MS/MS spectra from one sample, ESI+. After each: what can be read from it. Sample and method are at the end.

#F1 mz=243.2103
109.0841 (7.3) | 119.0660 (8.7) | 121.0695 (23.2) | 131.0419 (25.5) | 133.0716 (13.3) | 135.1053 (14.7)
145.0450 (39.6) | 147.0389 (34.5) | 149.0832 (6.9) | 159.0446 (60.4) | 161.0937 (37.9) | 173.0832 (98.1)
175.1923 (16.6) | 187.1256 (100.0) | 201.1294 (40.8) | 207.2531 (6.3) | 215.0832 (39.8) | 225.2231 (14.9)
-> Ion formula C18H27+; adduct and structure open. This scan alone may not settle the call. Much of the strong signal is not assigned to this ion. Eluted at 19.2 min.

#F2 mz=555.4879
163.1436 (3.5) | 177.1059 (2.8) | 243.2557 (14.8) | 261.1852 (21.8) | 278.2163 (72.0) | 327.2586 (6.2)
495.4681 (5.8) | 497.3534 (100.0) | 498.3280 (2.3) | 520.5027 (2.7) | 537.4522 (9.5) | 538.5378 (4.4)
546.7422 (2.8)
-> Tentative composition C36H63N2O2+. This ion alone may not settle the call. Much of the strong signal is not assigned to this ion. Eluted at 19.2 min.

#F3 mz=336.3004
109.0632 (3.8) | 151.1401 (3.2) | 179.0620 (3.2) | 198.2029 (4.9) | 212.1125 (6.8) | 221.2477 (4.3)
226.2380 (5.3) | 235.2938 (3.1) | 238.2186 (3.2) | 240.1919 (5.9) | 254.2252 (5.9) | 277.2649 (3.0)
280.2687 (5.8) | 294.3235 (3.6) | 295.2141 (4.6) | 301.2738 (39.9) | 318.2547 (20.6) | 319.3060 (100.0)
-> Tentative composition C20H38N3O+. This scan alone may not settle the call. Much of the strong signal is not assigned to this ion. Eluted at 19.3 min.

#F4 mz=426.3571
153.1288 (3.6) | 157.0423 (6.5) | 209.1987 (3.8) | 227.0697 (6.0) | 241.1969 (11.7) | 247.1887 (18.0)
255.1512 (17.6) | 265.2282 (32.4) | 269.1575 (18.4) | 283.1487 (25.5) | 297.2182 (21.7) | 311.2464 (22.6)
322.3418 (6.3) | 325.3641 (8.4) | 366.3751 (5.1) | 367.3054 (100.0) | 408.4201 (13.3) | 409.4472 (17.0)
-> Ion formula C25H48NO4+; adduct and structure open. This scan alone may not settle the call. Eluted at 19.3 min.

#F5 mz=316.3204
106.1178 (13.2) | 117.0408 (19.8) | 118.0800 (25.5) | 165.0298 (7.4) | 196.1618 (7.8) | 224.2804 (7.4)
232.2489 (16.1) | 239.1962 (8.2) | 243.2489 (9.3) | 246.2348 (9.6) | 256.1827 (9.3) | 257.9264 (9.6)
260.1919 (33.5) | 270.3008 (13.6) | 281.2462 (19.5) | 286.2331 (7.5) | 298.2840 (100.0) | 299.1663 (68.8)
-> Tentative composition C19H42NO2+. Much of the strong signal is not assigned to this ion. Eluted at 19.3 min.

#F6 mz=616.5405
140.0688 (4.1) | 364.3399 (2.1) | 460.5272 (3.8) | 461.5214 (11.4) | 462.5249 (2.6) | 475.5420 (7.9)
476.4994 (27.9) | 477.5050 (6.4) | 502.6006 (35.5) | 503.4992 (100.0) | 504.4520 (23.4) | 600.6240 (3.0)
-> Reads as inorganic or metal-containing ion. This scan alone may not settle the call. (p = 0.78). Eluted at 19.3 min.

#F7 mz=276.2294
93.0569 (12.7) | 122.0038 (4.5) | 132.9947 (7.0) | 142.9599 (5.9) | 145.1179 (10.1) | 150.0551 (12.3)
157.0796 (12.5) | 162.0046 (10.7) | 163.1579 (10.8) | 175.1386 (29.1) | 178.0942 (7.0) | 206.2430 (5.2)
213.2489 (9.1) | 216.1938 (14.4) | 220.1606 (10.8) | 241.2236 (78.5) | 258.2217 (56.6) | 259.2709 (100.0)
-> Ion formula C16H31NNaO+; adduct and structure open. This ion alone may not settle the call. Much of the strong signal is not assigned to this ion. Eluted at 19.5 min.

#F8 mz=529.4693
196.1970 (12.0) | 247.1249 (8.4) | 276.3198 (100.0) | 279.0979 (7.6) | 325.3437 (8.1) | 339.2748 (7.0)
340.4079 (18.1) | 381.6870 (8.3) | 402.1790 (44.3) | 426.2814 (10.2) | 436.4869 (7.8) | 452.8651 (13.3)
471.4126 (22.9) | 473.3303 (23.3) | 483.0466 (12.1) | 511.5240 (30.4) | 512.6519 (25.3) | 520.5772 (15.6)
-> Tentative composition C32H62N2NaO2+. This ion alone may not settle the call. Much of the strong signal is not assigned to this ion. Eluted at 19.5 min.

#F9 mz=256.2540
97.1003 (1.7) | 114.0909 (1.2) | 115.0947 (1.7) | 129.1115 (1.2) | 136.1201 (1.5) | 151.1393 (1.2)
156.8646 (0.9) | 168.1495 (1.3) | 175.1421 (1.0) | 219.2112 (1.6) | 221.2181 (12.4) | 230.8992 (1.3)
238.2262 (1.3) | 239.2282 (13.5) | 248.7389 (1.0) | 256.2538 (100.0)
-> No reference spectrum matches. No formula scored well. Precursor loses NH3 to 239.2282, H2O + NH3 to 221.2181. Eluted at 19.5 min.

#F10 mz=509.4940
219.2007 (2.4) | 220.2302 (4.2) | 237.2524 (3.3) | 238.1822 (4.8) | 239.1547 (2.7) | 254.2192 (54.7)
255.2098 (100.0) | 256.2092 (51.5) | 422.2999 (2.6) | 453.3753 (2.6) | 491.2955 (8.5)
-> Tentative composition C32H63N2O2+. The selected precursor is its M+2 isotope peak. Eluted at 19.6 min.

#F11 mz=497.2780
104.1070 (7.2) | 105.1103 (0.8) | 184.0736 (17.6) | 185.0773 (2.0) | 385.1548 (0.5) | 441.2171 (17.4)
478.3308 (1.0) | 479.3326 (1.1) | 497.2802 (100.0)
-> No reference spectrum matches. No formula scored well. Precursor loses C4H8 to 441.2171. By mass alone: 104.1070 C5H14NO+. Commonly read as 104.1070 (choline), though other structures fit. Eluted at 19.6 min.

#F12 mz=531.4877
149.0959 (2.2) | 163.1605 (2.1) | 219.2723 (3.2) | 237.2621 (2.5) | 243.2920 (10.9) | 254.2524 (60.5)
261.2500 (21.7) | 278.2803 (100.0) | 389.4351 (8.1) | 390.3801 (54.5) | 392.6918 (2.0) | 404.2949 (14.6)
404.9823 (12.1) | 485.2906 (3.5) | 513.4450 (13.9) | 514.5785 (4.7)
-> Tentative composition C34H63N2O2+. This scan alone may not settle the call. Much of the strong signal is not assigned to this ion. Eluted at 19.6 min.

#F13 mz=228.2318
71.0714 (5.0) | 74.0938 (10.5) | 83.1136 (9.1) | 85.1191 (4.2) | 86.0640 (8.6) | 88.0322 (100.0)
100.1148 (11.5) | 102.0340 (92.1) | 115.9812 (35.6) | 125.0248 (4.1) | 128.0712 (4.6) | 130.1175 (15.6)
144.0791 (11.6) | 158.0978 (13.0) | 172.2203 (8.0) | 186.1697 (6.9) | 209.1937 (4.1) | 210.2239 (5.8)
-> Tentative composition C14H30NO+. Eluted at 19.6 min.

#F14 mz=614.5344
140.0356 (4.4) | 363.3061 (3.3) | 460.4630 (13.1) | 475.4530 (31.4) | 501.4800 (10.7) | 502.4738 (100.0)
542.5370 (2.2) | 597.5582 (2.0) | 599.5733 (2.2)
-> Tentative composition C36H72NO6+. This scan alone may not settle the call. (p = 0.70). Eluted at 19.6 min.

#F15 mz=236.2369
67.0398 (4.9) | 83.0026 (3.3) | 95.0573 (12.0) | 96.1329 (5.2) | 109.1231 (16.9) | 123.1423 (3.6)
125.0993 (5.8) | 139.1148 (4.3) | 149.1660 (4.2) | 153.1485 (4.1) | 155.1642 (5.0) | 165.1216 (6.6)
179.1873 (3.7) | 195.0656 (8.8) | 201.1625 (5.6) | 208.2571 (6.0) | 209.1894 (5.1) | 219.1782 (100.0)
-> Tentative composition C16H30N+. This ion alone may not settle the call. Much of the strong signal is not assigned to this ion. Eluted at 19.7 min.

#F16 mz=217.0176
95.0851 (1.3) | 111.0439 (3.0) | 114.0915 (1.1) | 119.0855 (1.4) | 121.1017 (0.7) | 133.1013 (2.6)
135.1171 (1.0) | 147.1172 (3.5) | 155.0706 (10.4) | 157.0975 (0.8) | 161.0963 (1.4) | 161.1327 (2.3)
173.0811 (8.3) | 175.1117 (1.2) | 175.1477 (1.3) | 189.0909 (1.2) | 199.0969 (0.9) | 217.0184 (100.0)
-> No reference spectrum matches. No formula scored well. By mass alone: 111.0439 C6H7O2+. Eluted at 19.7 min.

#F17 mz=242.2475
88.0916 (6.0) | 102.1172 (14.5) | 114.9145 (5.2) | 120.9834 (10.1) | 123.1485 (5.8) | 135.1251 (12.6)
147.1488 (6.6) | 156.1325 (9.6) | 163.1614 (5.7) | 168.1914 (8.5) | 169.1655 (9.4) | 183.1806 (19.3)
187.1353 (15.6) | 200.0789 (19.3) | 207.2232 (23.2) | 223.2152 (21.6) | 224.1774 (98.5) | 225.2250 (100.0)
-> Tentative composition C15H32NO+. This scan alone may not settle the call. Much of the strong signal is not assigned to this ion. Eluted at 19.8 min.

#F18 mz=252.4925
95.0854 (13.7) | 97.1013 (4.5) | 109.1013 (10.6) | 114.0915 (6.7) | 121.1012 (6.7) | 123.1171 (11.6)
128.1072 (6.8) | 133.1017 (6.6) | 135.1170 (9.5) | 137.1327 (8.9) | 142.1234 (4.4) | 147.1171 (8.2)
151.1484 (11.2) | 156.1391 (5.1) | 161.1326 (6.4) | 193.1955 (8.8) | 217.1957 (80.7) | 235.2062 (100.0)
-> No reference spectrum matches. No formula scored well. Eluted at 19.8 min.

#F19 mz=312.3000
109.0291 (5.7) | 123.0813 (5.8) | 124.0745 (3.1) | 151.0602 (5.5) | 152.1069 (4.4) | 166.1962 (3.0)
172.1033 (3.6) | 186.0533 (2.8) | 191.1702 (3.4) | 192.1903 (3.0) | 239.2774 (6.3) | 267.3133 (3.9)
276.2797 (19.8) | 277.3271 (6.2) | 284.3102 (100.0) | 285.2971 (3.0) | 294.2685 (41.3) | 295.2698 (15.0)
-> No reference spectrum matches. No formula scored well. Precursor loses 2 H2O to 276.2797. By mass alone: 109.0291 C6H5O2+. Eluted at 19.9 min.

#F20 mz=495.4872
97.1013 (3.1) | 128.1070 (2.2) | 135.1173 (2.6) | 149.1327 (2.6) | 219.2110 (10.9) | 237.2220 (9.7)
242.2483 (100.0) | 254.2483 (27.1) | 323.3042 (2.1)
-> Fragments: 254.2483 C16H32NO+, 242.2483 C15H32NO+, 237.2220 C16H29O+, 219.2110 C16H27+. Tentative composition C31H63N2O2+. (p = 0.80). Eluted at 20.0 min.
Chance of each structure for C31H62N2O2 [M+H]+: N-[(pentadecanoylamino)methyl]pentadecanamide, CCCCCCCCCCCCCCC(=O)NCNC(=O)CCCCCCCCCCCCCC, p=24%; other, p=76%

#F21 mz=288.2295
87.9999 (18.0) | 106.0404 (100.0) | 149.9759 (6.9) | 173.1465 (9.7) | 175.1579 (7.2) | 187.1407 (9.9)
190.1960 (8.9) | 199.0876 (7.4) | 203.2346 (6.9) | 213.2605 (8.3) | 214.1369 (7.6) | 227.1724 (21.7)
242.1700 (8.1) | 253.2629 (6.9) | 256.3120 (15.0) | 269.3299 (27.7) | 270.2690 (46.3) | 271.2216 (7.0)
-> Ion formula C17H31NNaO+; adduct and structure open. This ion alone may not settle the call. Much of the strong signal is not assigned to this ion. Eluted at 20.0 min.

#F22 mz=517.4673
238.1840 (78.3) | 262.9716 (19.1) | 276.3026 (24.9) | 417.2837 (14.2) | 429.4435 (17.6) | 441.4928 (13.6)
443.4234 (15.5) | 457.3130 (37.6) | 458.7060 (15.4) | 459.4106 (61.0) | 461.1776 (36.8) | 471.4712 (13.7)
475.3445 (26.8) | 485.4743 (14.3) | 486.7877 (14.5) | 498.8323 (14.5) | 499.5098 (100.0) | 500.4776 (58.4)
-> Tentative composition C31H62N2NaO2+. This ion alone may not settle the call. Much of the strong signal is not assigned to this ion. Eluted at 20.1 min.

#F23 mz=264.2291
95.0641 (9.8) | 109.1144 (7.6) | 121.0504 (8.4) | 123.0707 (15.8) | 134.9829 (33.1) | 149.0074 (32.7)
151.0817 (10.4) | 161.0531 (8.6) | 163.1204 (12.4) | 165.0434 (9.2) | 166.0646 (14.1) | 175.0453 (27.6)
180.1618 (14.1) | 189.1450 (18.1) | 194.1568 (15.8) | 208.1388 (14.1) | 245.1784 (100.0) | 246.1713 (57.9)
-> Tentative composition C15H31NNaO+. This ion alone may not settle the call. Much of the strong signal is not assigned to this ion. Eluted at 20.1 min.

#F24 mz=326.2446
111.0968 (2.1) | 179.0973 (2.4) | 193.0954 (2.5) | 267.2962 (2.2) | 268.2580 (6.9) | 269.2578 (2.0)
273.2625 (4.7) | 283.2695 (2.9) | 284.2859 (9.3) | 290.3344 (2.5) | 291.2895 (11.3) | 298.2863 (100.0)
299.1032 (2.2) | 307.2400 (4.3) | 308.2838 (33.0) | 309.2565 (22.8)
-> Tentative composition C20H33NNaO+. This ion alone may not settle the call. Much of the strong signal is not assigned to this ion. Eluted at 20.1 min.

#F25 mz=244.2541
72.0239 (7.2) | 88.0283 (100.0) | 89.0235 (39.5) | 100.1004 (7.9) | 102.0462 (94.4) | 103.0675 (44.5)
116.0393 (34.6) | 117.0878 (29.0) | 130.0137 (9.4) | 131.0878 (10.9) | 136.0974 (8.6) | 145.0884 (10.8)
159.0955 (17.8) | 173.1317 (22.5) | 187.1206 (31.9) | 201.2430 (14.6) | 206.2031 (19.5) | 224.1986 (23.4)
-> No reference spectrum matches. No formula scored well. Eluted at 20.3 min.

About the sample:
Source: Homo sapiens
Instrument: LTQ Orbitrap Velos
Method: lipidomics, positive mode
Material: Calu-3 2B4 cells
Time: 12 hours
Treatment: MERS-CoV delta4b mutant infection
Project: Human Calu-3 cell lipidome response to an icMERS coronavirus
